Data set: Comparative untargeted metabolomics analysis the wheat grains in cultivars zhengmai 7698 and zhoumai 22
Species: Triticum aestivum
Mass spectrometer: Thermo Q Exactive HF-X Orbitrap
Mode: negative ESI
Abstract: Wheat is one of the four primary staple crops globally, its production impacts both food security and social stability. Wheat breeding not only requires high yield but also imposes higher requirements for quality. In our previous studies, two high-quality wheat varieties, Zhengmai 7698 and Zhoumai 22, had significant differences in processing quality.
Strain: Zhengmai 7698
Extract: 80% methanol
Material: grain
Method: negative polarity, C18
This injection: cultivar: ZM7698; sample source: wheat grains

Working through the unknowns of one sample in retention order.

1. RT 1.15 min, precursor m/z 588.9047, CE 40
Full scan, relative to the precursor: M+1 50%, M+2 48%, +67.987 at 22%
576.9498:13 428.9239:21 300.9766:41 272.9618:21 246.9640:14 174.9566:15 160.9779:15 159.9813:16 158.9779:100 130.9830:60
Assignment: Reads as inorganic or metal-containing ion. (p = 0.80)

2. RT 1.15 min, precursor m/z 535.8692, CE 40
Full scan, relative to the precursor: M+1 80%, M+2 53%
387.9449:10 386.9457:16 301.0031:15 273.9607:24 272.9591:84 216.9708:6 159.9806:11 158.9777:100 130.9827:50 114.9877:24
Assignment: Reads as inorganic or metal-containing ion. (p = 0.80)

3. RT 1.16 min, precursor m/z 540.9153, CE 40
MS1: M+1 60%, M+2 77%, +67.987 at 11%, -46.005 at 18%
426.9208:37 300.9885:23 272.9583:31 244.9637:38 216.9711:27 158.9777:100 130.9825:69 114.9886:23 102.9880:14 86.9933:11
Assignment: Reads as inorganic or metal-containing ion. (p = 0.80)

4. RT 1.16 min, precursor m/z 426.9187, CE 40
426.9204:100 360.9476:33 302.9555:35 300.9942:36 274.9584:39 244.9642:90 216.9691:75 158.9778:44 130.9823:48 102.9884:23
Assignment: Reads as inorganic or metal-containing ion. (p = 0.80) The spectrum may be mixed.

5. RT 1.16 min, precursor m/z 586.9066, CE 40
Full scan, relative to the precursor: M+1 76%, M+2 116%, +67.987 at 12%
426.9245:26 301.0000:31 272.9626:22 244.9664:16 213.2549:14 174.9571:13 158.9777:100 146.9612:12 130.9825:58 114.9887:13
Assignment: Reads as inorganic or metal-containing ion. (p = 0.80)

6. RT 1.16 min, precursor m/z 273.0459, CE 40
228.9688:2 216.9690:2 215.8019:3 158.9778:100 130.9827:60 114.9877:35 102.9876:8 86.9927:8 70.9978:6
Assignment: Reads as inorganic or metal-containing ion. (p = 0.80) The spectrum may be mixed.

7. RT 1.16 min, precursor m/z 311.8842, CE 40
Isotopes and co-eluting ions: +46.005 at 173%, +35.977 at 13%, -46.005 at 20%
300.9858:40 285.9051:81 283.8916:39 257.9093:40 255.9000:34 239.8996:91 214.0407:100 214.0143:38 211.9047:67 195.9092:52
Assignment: Reads as inorganic or metal-containing ion. (p = 0.65)

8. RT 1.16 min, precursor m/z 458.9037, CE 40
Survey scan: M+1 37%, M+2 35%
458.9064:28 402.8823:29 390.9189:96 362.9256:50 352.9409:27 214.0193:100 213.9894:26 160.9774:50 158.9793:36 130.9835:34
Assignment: Reads as inorganic or metal-containing ion. (p = 0.65)

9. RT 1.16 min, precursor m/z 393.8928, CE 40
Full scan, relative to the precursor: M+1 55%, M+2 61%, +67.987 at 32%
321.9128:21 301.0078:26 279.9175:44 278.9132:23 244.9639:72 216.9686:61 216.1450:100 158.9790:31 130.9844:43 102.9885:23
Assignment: Reads as inorganic or metal-containing ion. (p = 0.65)

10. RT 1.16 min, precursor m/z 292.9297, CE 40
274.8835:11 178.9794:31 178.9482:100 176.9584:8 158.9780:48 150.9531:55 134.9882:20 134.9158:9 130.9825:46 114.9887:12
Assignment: Reads as inorganic or metal-containing ion. (p = 0.80)

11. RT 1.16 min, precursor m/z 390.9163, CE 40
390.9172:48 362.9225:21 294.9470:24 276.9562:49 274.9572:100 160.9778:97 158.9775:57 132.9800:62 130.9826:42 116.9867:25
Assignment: Reads as inorganic or metal-containing ion. (p = 0.80) The spectrum may be mixed.

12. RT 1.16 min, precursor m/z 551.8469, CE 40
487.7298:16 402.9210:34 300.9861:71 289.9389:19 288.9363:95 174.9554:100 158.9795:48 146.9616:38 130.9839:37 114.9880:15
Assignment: Reads as inorganic or metal-containing ion. (p = 0.80)

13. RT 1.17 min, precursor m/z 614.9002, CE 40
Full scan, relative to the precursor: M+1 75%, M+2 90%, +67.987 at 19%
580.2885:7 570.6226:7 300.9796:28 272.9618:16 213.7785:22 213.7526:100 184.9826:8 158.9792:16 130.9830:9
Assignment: Reads as inorganic or metal-containing ion. (p = 0.65)

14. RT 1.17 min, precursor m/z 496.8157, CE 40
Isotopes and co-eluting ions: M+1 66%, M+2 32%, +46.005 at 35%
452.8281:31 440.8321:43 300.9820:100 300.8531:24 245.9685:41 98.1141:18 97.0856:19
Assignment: Reads as inorganic or metal-containing ion. (p = 0.65)

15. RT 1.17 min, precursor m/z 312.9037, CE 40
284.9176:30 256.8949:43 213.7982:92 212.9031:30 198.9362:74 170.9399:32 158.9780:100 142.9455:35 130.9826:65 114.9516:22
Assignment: Reads as inorganic or metal-containing ion. (p = 0.80) The spectrum may be mixed.

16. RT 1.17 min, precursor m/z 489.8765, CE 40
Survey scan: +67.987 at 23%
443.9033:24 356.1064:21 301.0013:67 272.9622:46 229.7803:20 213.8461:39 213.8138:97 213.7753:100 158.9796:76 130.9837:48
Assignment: Reads as inorganic or metal-containing ion. (p = 0.65)

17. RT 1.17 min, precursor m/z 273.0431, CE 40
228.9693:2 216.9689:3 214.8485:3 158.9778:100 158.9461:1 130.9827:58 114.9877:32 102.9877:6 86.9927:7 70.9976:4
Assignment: Reads as inorganic or metal-containing ion. (p = 0.80) The spectrum may be mixed.

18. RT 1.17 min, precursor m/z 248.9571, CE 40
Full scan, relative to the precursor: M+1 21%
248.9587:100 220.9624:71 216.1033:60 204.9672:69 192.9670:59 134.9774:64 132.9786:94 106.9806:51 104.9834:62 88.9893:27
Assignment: Reads as inorganic or metal-containing ion. (p = 0.80)

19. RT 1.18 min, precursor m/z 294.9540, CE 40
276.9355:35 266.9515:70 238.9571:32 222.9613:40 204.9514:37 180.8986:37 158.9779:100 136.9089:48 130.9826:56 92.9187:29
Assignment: Reads as inorganic or metal-containing ion. (p = 0.80) The spectrum may be mixed.

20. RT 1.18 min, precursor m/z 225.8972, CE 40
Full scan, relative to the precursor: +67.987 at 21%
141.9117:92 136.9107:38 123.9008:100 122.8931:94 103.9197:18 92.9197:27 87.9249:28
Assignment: Reads as inorganic or metal-containing ion. (p = 0.80)

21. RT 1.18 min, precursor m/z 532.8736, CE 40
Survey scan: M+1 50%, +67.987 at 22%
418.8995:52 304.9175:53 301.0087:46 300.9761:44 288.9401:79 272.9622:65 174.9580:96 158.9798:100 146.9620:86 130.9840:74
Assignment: Reads as inorganic or metal-containing ion. (p = 0.80)

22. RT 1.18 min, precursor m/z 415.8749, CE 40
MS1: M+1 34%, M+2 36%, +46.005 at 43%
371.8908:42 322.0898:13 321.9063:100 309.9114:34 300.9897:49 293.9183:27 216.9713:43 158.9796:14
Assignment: Reads as inorganic or metal-containing ion. (p = 0.80)

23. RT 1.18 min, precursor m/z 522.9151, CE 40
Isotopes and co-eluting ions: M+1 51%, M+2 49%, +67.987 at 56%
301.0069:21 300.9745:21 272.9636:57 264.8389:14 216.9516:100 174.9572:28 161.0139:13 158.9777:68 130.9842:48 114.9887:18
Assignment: Reads as inorganic or metal-containing ion. (p = 0.80)

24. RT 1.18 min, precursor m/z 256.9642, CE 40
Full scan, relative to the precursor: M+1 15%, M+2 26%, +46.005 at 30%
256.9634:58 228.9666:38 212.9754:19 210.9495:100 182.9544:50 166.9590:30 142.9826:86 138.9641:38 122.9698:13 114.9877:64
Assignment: Reads as inorganic or metal-containing ion. (p = 0.80)

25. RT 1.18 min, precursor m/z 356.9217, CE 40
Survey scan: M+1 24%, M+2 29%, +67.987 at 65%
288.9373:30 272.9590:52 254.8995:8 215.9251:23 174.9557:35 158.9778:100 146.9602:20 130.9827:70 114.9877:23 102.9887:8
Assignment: Reads as inorganic or metal-containing ion. (p = 0.80)

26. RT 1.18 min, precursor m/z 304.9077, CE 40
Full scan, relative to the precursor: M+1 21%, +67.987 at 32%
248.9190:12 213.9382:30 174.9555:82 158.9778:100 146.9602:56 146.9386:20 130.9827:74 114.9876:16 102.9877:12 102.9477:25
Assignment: Reads as inorganic or metal-containing ion. (p = 0.80)

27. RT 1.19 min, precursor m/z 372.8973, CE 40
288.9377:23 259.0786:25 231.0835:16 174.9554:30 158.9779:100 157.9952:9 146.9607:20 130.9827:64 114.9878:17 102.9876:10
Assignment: Reads as inorganic or metal-containing ion. (p = 0.80) The spectrum may be mixed.

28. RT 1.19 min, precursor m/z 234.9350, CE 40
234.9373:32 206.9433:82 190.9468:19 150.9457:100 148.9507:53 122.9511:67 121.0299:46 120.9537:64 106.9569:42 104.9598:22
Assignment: Reads as inorganic or metal-containing ion. (p = 0.80)

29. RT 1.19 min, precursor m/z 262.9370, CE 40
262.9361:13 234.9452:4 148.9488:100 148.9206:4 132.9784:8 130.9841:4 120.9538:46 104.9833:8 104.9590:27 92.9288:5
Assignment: Reads as inorganic or metal-containing ion. (p = 0.65) The spectrum may be mixed.

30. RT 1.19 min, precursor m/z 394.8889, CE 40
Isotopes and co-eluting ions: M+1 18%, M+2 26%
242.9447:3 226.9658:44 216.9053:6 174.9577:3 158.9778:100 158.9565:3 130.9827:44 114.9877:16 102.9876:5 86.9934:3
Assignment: Reads as inorganic or metal-containing ion. (p = 0.80)
